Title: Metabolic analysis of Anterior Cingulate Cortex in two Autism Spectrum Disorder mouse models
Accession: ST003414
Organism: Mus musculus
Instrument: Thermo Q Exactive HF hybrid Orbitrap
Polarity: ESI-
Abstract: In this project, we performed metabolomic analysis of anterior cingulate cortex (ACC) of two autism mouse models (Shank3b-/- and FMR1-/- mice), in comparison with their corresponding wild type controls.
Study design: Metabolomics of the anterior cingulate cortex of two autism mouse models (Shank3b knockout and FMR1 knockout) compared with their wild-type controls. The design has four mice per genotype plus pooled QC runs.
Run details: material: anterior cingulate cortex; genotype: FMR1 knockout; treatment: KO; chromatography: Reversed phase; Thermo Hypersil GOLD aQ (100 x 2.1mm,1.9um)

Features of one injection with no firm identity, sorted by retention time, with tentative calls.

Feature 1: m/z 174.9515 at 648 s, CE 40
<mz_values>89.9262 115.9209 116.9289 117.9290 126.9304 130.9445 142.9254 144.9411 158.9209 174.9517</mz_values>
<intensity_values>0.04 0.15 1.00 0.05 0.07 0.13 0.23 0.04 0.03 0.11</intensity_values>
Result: Likely inorganic or metal-containing ion. (p = 0.80)

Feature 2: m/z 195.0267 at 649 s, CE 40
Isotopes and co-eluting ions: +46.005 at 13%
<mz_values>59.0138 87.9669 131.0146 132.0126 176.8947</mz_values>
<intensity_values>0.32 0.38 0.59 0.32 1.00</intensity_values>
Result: Likely inorganic or metal-containing ion. This scan alone may not settle the call. (p = 0.78)

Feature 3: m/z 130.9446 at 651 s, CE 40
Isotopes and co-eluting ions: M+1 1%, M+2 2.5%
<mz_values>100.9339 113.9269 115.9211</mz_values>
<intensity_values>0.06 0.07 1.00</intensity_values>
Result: Likely inorganic or metal-containing ion. (p = 0.80)

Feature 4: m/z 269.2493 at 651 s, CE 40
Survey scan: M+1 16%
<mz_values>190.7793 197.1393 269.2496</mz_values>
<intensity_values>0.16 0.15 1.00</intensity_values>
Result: Ion formula probably C17H33O2-. This scan alone may not settle the call.

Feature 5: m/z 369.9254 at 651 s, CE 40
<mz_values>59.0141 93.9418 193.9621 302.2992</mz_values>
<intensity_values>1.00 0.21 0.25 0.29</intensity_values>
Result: Likely inorganic or metal-containing ion. This scan alone may not settle the call. (p = 0.78) The spectrum may be mixed.

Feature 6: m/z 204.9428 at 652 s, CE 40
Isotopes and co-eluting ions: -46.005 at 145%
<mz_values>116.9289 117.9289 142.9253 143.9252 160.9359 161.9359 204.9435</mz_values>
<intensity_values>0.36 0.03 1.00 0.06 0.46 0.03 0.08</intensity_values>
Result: Likely inorganic or metal-containing ion. (p = 0.80)

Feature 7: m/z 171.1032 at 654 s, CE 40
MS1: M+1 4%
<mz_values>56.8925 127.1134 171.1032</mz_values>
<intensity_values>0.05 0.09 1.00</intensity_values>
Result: The ion is C9H15O3-. This scan alone may not settle the call. (p = 0.96).
Peak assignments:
  127.1134 C8H15O- loss of CO2
  171.1032 precursor

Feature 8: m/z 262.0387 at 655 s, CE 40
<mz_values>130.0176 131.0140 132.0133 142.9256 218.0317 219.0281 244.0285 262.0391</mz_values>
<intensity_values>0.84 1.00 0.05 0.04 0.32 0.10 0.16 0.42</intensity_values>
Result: Likely metal adduct ion. (p = 0.60)

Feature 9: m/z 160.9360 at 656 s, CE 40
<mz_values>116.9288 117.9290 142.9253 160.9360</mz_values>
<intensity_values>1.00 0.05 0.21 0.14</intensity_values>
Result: Likely inorganic or metal-containing ion. (p = 0.80)

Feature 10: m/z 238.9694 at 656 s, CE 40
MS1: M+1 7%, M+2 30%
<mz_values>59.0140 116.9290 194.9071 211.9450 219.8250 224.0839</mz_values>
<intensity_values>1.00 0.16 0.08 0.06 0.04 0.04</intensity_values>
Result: Tentative formulas, best first: C6H7O6S2- (43% of fragment height).

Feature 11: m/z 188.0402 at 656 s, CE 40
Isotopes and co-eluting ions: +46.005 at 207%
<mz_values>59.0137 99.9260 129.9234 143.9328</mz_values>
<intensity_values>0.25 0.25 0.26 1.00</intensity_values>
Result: Likely inorganic or metal-containing ion. (p = 0.65)

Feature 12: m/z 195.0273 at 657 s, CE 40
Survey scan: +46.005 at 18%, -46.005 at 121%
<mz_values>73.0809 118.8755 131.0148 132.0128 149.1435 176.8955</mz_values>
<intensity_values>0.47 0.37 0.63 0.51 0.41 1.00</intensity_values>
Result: Likely inorganic or metal-containing ion. This scan alone may not settle the call. (p = 0.78)

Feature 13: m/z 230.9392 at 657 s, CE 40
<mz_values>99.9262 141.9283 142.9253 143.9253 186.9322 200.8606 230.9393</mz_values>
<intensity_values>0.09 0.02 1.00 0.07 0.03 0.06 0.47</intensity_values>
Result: Likely inorganic or metal-containing ion. (p = 0.80)

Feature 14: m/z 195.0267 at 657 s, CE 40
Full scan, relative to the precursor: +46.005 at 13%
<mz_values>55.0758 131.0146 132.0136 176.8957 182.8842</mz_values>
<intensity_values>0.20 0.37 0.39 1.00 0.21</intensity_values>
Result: Likely inorganic or metal-containing ion. This scan alone may not settle the call. (p = 0.78)

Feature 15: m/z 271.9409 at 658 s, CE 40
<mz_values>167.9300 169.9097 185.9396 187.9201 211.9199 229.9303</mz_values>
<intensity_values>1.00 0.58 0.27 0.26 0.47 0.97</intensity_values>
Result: Likely inorganic or metal-containing ion. (p = 0.80)

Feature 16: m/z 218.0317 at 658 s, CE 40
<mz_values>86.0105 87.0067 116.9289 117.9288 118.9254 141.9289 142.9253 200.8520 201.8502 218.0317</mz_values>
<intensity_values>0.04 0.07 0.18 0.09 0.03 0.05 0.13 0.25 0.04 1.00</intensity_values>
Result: Likely inorganic or metal-containing ion. (p = 0.80)

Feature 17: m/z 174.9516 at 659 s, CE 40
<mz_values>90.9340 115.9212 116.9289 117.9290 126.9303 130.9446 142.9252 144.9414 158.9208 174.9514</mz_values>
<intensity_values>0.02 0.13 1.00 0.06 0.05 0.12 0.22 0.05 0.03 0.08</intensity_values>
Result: Likely inorganic or metal-containing ion. (p = 0.80)

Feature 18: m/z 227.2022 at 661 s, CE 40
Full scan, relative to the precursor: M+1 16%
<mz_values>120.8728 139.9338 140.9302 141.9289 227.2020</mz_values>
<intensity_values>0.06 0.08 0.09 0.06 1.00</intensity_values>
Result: The ion is C14H27O2-.

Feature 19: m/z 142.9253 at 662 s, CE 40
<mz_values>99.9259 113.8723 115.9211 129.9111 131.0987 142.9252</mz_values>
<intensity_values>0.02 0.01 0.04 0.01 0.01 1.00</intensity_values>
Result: Ion formula probably C3BrN2-. This scan alone may not settle the call.

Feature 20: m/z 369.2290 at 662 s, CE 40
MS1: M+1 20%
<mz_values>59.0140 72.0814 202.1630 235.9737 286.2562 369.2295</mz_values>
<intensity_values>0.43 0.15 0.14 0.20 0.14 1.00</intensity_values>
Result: Ion formula probably C20H33O6-.

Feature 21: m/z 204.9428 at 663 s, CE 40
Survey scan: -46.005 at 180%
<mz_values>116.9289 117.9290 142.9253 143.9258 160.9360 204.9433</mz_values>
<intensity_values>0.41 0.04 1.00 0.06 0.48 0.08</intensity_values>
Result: Likely inorganic or metal-containing ion. (p = 0.80)

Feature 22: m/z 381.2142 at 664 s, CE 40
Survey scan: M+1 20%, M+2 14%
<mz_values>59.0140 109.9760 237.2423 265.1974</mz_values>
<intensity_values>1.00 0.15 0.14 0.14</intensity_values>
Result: Ion formula probably C17H33O9-. This scan alone may not settle the call. (p = 0.82).
Peak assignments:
  59.0140 C2H3O2-

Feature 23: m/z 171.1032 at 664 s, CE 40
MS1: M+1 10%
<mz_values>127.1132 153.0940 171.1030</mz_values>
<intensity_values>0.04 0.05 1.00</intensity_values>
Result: The ion is C9H15O3-. This scan alone may not settle the call.

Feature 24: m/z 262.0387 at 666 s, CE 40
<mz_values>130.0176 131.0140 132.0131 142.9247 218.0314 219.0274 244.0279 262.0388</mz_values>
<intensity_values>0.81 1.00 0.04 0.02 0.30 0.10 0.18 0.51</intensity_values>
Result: Likely metal adduct ion. (p = 0.60)

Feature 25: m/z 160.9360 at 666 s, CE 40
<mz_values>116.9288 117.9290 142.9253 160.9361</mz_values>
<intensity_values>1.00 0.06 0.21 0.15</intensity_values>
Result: Likely inorganic or metal-containing ion. (p = 0.80)

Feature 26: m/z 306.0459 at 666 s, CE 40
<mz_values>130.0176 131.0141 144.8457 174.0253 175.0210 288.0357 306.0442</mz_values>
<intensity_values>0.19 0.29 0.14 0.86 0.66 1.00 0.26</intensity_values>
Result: Neutral losses: H2O to 288.0357. Tentative formulas, best first: C14H10ClFN3O2- (91% of fragment height).

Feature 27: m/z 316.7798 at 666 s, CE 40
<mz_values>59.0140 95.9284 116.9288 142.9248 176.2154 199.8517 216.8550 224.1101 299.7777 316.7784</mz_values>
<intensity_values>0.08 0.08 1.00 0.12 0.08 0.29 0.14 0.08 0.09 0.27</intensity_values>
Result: Likely inorganic or metal-containing ion. (p = 0.80)

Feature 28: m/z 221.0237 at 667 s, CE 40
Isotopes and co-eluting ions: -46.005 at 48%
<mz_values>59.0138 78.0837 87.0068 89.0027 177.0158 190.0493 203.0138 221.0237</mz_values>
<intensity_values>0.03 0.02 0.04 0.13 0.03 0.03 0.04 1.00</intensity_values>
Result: Neutral losses: H2O to 203.0138.

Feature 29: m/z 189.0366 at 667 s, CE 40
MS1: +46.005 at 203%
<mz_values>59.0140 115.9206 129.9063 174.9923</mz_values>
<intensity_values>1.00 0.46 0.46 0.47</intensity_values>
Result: Likely inorganic or metal-containing ion. This scan alone may not settle the call. (p = 0.78)

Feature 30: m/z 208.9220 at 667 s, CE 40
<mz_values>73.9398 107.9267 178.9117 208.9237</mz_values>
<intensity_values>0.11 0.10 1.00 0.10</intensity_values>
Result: Likely inorganic or metal-containing ion. This scan alone may not settle the call. (p = 0.78) The spectrum may be mixed.

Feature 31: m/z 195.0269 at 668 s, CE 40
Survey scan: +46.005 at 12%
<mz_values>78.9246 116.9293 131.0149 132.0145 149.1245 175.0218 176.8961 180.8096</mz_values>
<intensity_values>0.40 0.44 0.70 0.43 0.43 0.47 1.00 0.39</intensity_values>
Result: Likely inorganic or metal-containing ion. This scan alone may not settle the call. (p = 0.78)

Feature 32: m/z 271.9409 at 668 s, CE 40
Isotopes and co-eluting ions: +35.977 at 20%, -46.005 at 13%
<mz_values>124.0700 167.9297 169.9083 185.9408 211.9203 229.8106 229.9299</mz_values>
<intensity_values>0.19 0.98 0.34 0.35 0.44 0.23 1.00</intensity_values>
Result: Likely inorganic or metal-containing ion. (p = 0.80)

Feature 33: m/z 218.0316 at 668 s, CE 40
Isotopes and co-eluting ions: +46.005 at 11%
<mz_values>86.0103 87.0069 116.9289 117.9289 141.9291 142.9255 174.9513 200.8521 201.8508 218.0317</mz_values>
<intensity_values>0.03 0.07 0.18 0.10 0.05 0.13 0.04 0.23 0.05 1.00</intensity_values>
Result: Likely inorganic or metal-containing ion. (p = 0.80)

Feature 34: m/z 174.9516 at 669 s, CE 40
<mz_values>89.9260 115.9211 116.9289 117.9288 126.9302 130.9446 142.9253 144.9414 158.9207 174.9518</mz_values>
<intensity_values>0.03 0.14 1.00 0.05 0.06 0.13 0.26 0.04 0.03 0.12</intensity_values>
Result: Likely inorganic or metal-containing ion. (p = 0.80)
